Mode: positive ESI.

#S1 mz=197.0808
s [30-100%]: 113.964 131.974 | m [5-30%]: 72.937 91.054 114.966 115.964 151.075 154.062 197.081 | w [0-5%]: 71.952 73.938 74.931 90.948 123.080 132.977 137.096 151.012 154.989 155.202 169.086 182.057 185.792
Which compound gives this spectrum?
Likely formula C10H12O4 ([M+H]+, ion C10H13O4+). Some main peaks are unassigned, so the spectrum may be mixed. Retention time: 3.3 min.

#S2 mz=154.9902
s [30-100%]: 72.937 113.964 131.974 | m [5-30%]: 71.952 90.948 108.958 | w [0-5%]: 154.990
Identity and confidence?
Reads as inorganic or metal-containing ion. Retention time: 3.4 min.

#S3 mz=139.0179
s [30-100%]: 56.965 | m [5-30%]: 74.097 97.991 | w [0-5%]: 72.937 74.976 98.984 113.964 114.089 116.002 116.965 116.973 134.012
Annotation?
Reads as inorganic or metal-containing ion. Retention time: 3.4 min.

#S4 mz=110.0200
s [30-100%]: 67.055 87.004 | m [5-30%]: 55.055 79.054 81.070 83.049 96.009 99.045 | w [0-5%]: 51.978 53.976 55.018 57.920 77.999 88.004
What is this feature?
Reads as magnesium adduct ion (MgC2H4N3O+). This scan alone may not settle the call. Retention time: 3.5 min.

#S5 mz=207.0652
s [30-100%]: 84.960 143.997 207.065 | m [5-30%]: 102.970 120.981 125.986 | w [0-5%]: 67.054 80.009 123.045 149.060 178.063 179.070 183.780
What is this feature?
Reads as calcium adduct ion (CaC5H15N2O4+). Retention time: 3.5 min.

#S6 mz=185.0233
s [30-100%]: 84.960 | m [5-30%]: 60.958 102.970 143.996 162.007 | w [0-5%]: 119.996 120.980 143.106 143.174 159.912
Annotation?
Reads as calcium adduct ion (CaC5H9N2O3+). Retention time: 3.6 min.

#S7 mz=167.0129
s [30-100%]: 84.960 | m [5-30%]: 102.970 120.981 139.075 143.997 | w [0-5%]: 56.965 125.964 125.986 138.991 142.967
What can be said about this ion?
Reads as inorganic or metal-containing ion. Retention time: 3.6 min.

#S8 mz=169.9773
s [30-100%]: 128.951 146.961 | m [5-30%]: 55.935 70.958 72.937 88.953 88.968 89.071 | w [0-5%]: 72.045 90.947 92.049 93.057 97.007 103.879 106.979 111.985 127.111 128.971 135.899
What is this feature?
Reads as inorganic or metal-containing ion. Retention time: 3.6 min.

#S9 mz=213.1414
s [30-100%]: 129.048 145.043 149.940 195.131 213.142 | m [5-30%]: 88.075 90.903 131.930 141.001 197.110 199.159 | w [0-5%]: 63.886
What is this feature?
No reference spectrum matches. Formula: undetermined. Mass differences fit H2O to 195.131. Retention time: 3.6 min.

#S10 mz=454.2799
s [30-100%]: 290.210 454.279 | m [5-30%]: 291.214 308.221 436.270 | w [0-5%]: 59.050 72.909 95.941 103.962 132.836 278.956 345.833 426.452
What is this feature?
Tentative composition C24H40NO7+. This scan alone may not settle the call. Retention time: 3.6 min.
Peaks: 454.279 precursor | 436.270 C24H38NO6+ loss of H2O | 308.221 C18H30NO3+ loss of C6H10O4 | 290.210 C18H28NO2+ loss of C6H12O5 | 59.050 C3H7O+

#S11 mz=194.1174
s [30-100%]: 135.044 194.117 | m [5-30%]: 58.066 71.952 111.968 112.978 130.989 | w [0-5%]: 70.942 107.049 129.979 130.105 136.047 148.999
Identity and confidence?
Likely formula C11H16NO2 ([M]+, ion C11H16NO2+). Retention time: 3.7 min.
Peaks: 194.117 precursor | 135.044 C8H7O2+ loss of C3H9N | 107.049 C7H7O+ loss of C4H9NO | 58.066 C3H8N+ loss of C8H8O2
Structure candidates for C11H16NO2 [M]+, most likely first: (4-carboxyphenyl)methyl-trimethylazanium, C[N+](C)(C)Cc1ccc(C(=O)O)cc1 (48%) | (3-carboxyphenyl)methyl-trimethylazanium, C[N+](C)(C)Cc1cccc(C(=O)O)c1 (3%) | other (49%)

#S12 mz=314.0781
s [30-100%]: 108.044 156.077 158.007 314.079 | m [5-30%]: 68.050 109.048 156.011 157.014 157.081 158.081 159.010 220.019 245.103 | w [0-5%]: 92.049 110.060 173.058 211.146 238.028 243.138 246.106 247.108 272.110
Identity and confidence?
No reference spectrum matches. Formula: undetermined. Fragments with one fitting formula: 158.081 C7H12NO3+, 156.077 C6H10N3O2+, 108.044 C6H6NO+, 68.050 C4H6N+. Retention time: 3.7 min.

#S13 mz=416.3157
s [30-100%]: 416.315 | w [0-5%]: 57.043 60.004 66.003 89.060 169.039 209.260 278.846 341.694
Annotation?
Tentative composition C26H42NO3+. Retention time: 3.7 min.

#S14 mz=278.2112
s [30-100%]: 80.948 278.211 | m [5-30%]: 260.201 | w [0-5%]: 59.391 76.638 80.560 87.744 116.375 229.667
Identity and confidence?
Likely formula C17H27NO2 ([M+H]+, ion C17H28NO2+). Retention time: 3.8 min.

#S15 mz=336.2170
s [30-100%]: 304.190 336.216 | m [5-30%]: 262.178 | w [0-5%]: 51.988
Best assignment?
Likely formula C19H29NO4 ([M+H]+, ion C19H30NO4+). This scan alone may not settle the call. Retention time: 3.8 min.
Peaks: 336.216 precursor | 304.190 C18H26NO3+ loss of CH4O
Structure candidates for C19H29NO4 [M+H]+, most likely first: CCCC(=O)C1=C(N2CCCCC2)CC(C)(C)C(C(=O)OC)C1=O (19%) | C=C(CCOC(C)=O)C(=O)NCC1(OC)C2CC3CC(C2)CC1C3 (10%) | methyl 12-(4-hydroxyanilino)-12-oxododecanoate, COC(=O)CCCCCCCCCCC(=O)Nc1ccc(O)cc1 (4%) | other (67%)

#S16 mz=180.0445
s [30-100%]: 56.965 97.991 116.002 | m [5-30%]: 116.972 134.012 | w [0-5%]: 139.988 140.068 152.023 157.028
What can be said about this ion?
Reads as calcium adduct ion (CaC6H10N3O+). Retention time: 3.9 min.

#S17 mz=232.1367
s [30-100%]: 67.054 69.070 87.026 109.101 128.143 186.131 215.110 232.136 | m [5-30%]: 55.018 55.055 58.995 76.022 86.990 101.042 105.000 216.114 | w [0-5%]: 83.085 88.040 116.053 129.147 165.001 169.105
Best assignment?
Likely 2-heptyl-1,3-thiazolidine-4-carboxylic acid, CCCCCCCC1NC(C(=O)O)CS1 (C11H21NO2S, [M+H]+). Likely class: Carboxylic acids and derivatives. Retention time: 3.9 min.
Peaks: 232.136 precursor | 215.110 C11H19O2S+ loss of NH3 | 186.131 C10H20NS+ loss of CH2O2 | 128.143 C8H18N+ loss of C3H4O2S | 109.101 C8H13+ loss of C3H9NO2S | 105.000 C3H5O2S+ loss of C8H17N | 101.042 C5H9S+ loss of C6H13NO2 | 87.026 C4H7S+ loss of C7H15NO2 | 86.990 C3H3OS+ loss of C8H19NO | 83.085 C6H11+ loss of C5H11NO2S | 76.022 C2H6NS+ loss of C9H16O2 | 69.070 C5H9+ loss of C6H13NO2S | 67.054 C5H7+ loss of C6H15NO2S | 58.995 C2H3S+ loss of C9H19NO2 | 55.055 C4H7+ loss of C7H15NO2S | 55.018 C3H3O+ loss of C8H19NOS
Structure candidates for C11H21NO2S [M+H]+, most likely first: 2-heptyl-1,3-thiazolidine-4-carboxylic acid, CCCCCCCC1NC(C(=O)O)CS1 (71%) | 2-heptan-3-yl-1,3-thiazolidine-4-carboxylic acid, CCCCC(CC)C1NC(C(=O)O)CS1 (3%) | other (26%)

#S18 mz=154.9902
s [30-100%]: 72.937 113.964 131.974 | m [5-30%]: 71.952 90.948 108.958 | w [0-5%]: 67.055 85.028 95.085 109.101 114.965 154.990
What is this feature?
Reads as inorganic or metal-containing ion. Retention time: 3.9 min.

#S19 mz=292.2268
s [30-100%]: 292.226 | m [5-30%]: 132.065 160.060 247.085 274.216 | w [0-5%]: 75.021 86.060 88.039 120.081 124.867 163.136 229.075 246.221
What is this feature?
Tentative composition C18H30NO2+. Retention time: 4.0 min.

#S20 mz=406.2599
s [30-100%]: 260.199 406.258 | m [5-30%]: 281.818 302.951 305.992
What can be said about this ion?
Tentative composition C23H36NO5+. This scan alone may not settle the call. Retention time: 4.0 min.

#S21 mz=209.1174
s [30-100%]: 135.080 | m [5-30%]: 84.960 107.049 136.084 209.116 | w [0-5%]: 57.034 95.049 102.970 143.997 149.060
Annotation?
Ion formula C12H17O3+; adduct and structure open. This scan alone may not settle the call. Retention time: 4.0 min.
Peaks: 209.116 precursor | 135.080 C9H11O+ loss of C3H6O2 | 107.049 C7H7O+ loss of C5H10O2

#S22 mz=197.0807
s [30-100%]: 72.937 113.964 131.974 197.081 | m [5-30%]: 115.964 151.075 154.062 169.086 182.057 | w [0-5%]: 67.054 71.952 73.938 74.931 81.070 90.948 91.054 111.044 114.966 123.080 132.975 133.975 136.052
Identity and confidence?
Likely formula C10H12O4 ([M+H]+, ion C10H13O4+). Some main peaks are unassigned, so the spectrum may be mixed. Retention time: 4.0 min.

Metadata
Source: Homo sapiens
Mass spectrometer: Q Exactive
This injection: time: Visit1; method: C18 positive mode Q Exactive; sampling clock time: 23:15; clinical group: sleep deprivation; material: blood plasma; extract: methanol-water (4:1)
Data set: ONR Primary - Human-Plasma
Accession: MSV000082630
